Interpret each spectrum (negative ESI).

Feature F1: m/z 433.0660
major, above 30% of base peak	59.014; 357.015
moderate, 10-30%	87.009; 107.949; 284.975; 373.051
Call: No confident formula. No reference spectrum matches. The spectrum may be mixed. RT = 148 s Energy setting: 30.

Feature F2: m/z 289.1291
major, above 30% of base peak	59.014 [C2H3O2-]
moderate, 10-30%	71.014 [C3H3O2-]; 111.086; 113.061 [C6H9O2-]; 289.131 [C13H21O7- (precursor)]
Call: Ion C13H21O7-, likely [M-H]- of C13H22O7; structure open. RT = 148 s Energy setting: 30.

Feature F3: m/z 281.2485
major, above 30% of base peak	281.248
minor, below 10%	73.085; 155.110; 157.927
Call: Best ion formula, uncertain: C18H33O2-. This scan alone may not settle the call. RT = 149 s Energy setting: 30.

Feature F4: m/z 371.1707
major, above 30% of base peak	59.014 [C2H3O2-]; 87.009 [C3H3O3-]; 143.071 [C7H11O3-]; 150.006; 200.938; 231.897
Call: Best ion formula, uncertain: C18H27O8-. The spectrum may be mixed. RT = 147 s Energy setting: 30.

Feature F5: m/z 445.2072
major, above 30% of base peak	59.014 [C2H3O2-]
moderate, 10-30%	59.951; 135.160; 194.193
Call: Best ion formula, uncertain: C21H33O10-. This scan alone may not settle the call. The spectrum may be mixed. RT = 148 s Energy setting: 30.

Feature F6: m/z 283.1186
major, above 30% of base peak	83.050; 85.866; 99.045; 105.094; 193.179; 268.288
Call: Composition C14H19O6-; not identified further. This scan alone may not settle the call. The spectrum may be mixed. RT = 148 s Energy setting: 30.

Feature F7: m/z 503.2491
major, above 30% of base peak	59.014 [C2H3O2-]; 279.234 [C18H31O2-]
moderate, 10-30%	87.008 [C3H3O3-]; 97.901; 100.111; 112.986; 423.466; 491.955
Call: Best ion formula, uncertain: C24H39O11-. Another ion of the same compound would help confirm this. The spectrum may be mixed. RT = 147 s Energy setting: 30.

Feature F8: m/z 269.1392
major, above 30% of base peak	57.035 [C3H5O-]; 72.993 [C2HO3-]; 225.223; 269.139 [C14H21O5- (precursor)]
Call: Best ion formula, uncertain: C14H21O5-. This scan alone may not settle the call. The spectrum may be mixed. RT = 148 s Energy setting: 30.

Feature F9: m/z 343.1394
major, above 30% of base peak	59.014 [C2H3O2-]
minor, below 10%	117.854; 176.941
Call: Best ion formula, uncertain: C16H23O8-. The spectrum may be mixed. RT = 147 s Energy setting: 30.

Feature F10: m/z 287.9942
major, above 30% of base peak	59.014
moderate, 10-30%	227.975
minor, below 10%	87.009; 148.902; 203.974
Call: Tentative formulas, best first: C10H8Cl2N3O3-, score 0.30; C8H8N3O5P2-, score 0.16. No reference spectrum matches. RT = 148 s Energy setting: 30.

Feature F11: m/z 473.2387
major, above 30% of base peak	59.014 [C2H3O2-]
moderate, 10-30%	87.009 [C3H3O3-]; 124.160; 138.872; 216.847; 439.844
Call: Best ion formula, uncertain: C23H37O10-. Another ion of the same compound would help confirm this. The spectrum may be mixed. RT = 148 s Energy setting: 30.

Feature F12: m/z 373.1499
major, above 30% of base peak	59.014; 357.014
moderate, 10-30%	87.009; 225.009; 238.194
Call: Best ion formula, uncertain: C17H25O9-. This scan alone may not settle the call. Much of the strong signal is not assigned to this ion. The spectrum may be mixed. RT = 147 s Energy setting: 30.

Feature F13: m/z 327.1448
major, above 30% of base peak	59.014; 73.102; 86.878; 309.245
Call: Best ion formula, uncertain: C16H23O7-. This scan alone may not settle the call. The spectrum may be mixed. RT = 149 s Energy setting: 30.

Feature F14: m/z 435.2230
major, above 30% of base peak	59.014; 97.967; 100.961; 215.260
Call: Best ion formula, uncertain: C20H35O10-. This scan alone may not settle the call. Much of the strong signal is not assigned to this ion. The spectrum may be mixed. RT = 147 s Energy setting: 30.

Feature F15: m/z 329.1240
major, above 30% of base peak	59.014 [C2H3O2-]; 87.009 [C3H3O3-]
moderate, 10-30%	52.030; 143.071 [C7H11O3-]; 242.156; 263.006; 265.171; 304.981; 317.049
Call: Composition C15H21O8-; not identified further. This scan alone may not settle the call. The spectrum may be mixed. RT = 147 s Energy setting: 30.

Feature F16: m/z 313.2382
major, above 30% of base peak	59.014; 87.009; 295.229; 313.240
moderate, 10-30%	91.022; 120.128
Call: Losses from the precursor: H2O to 295.229. Tentative formulas, best first: C18H33O4-, score 0.97. If C18H33O4-: peaks explained: 295.229 C18H31O3-, 87.009 C3H3O3-, 59.014 C2H3O2-. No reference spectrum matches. The spectrum may be mixed. RT = 148 s Energy setting: 30.

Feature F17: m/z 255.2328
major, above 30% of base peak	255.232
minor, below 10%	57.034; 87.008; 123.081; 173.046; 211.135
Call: Best ion formula, uncertain: C16H31O2-. This scan alone may not settle the call. RT = 149 s Energy setting: 30.

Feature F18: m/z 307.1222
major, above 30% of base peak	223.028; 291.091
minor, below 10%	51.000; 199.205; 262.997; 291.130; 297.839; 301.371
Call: Tentative formulas, best first: C16H20ClN2O2-, score 0.12; C13H23O6S-, score 0.10. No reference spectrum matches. RT = 149 s Energy setting: 30.

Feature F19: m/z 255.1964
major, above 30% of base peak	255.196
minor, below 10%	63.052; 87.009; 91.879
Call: Best ion formula, uncertain: C15H27O3-. The spectrum may be mixed. RT = 148 s Energy setting: 30.

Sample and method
Sample origin: Caenorhabditis elegans
Acquired on: Thermo Orbitrap ID-X Tribrid
Medium: NGM plates with OP50, 51 mM NaCl
Genotype: wild type
Time: day 1 adult
Method: negative mode lipidomics, C18
Material: whole worms (day 1 adults)
Sample metadata: sample source: C.Elegans tissue
Title: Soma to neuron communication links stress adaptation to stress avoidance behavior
